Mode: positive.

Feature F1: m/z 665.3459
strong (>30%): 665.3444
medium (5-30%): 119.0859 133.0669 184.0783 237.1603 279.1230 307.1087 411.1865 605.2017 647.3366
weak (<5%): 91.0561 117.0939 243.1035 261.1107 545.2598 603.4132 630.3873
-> Mass differences fit H2O to 647.3366. Low-mass fragments fit 119.0859 C9H11+. Retention 4.4 min.

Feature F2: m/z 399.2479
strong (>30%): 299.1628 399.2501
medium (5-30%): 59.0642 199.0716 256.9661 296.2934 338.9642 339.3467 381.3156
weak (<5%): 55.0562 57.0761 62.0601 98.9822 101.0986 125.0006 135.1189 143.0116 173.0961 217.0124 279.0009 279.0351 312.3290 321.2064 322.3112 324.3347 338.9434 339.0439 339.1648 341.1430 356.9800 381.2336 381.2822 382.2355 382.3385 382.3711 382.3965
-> [M+H]+ of C18H39O7P; a weak lead is Tri(butoxyethyl)phosphate, CCCCOCCOP(=O)(OCCOCCCC)OCCOCCCC or something close to it. Retention 4.5 min.

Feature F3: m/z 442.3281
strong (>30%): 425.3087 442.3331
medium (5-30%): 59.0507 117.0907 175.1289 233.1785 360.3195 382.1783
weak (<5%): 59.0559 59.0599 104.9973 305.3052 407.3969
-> Tentative formulas, best first: C28H44NO3+ (45% of fragment height). Retention 4.6 min.

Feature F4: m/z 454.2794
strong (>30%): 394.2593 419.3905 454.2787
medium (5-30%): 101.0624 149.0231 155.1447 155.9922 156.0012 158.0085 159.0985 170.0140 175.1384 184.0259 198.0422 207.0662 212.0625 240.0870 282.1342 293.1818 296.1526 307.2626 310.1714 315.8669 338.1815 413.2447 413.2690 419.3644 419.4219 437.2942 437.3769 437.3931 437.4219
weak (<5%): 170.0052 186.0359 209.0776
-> Ion formula probably C24H40NO7+. Retention 4.6 min.

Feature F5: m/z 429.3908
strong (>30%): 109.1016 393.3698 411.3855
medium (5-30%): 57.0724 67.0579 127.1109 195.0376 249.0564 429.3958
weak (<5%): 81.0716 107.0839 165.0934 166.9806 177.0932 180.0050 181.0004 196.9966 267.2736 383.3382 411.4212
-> Mass differences fit 2 H2O to 393.3698. Low-mass fragments fit 109.1016 C8H13+. Retention 4.7 min.

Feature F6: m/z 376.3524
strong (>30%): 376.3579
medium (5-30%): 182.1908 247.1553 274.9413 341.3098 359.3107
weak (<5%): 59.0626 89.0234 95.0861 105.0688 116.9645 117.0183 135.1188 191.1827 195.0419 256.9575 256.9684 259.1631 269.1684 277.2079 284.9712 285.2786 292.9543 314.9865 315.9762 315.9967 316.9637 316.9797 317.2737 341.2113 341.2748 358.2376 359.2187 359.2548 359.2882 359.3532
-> Low-mass fragments fit 95.0861 C7H11+, 89.0234 C3H5O3+. Retention 5.1 min.

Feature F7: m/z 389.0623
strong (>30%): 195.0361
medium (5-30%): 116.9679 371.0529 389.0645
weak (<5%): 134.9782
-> Possibly a dimer of the ion at 195.0361. Mass differences fit H2O to 371.0529. Retention 5.2 min.

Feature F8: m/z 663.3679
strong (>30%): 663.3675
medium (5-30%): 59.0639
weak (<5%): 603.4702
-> Ion formula probably C35H57N2O6P2+. Another ion of the same compound would help confirm this. Retention 5.2 min.

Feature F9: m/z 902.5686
strong (>30%): 625.5173
medium (5-30%): 885.5455 [C47H82O13P+] 902.5721 [C47H85NO13P+ (precursor)]
weak (<5%): 339.2899
-> C47H85NO13P+; most likely C47H81O13P as [M+NH4]+. No structure assigned. Retention 5.4 min.

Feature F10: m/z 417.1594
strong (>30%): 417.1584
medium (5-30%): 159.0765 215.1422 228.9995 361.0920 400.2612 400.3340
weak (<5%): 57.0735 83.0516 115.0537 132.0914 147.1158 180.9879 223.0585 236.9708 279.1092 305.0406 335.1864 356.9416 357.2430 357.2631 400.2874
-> Ion formula probably C19H31O6P2+. A better scan would help confirm this. Retention 5.5 min.

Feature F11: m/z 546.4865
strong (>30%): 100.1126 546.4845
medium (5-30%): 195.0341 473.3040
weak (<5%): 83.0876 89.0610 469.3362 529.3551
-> Tentative formulas, best first: C35H64NO3+ (51% of fragment height). If right, neutral C35H63NO3, [M+H]+. Low-mass fragments fit 100.1126 C6H14N+. Retention 5.6 min.

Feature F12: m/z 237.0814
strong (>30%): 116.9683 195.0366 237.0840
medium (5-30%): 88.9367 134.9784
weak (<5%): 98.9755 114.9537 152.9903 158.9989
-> Reads as calcium adduct ion (CaC8H21O3S+). Retention 7.1 min.

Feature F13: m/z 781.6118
strong (>30%): 781.6171 [C43H87N2NaO6P+ (precursor)]
medium (5-30%): 598.5505 722.5421 [C40H78NNaO6P+]
weak (<5%): 184.0735 492.3418 640.5654 759.6385 762.5984
-> C43H87N2NaO6P+; most likely C43H87N2O6P as [M+Na]+. No structure assigned. Likely class: Sphingolipids. Retention 7.3 min.

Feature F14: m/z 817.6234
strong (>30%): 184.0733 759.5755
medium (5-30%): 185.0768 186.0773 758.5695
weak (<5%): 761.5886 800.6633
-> Ion formula probably C48H86N2O6P+. Retention 7.5 min.

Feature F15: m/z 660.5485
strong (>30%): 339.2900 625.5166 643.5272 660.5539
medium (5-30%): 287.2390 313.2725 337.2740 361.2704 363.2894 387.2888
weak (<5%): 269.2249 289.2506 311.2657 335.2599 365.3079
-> Mass differences fit NH3 to 643.5272, H2O + NH3 to 625.5166. Retention 7.6 min.

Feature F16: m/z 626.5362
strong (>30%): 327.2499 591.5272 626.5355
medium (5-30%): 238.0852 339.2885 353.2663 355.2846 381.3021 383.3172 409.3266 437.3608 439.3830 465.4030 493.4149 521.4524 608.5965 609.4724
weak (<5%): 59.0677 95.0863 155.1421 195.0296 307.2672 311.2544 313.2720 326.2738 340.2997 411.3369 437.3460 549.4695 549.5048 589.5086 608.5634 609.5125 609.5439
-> Ion formula probably C37H72NO6+. Retention 8.0 min.

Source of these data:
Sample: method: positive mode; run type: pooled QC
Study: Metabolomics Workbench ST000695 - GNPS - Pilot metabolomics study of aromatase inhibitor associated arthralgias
